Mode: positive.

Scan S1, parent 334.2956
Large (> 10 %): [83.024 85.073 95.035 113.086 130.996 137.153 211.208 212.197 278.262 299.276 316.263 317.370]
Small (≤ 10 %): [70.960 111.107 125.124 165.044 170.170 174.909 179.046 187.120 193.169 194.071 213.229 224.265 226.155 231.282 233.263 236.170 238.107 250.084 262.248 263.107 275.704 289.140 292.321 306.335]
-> By mass alone: 95.035 C3H3N4+, 83.024 C3H3N2O+. Formula: undetermined. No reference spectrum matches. RT 18.8 min.

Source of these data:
Source: Homo sapiens
Mass spectrometer: LTQ Orbitrap Velos
Preparation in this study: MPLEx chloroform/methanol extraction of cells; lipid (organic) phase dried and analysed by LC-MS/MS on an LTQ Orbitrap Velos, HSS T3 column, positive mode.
Material: primary lung fibroblasts
Method: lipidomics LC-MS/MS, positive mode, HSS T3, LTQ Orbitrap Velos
Time: 36 h
Treatment: mock infection (no virus)
Title: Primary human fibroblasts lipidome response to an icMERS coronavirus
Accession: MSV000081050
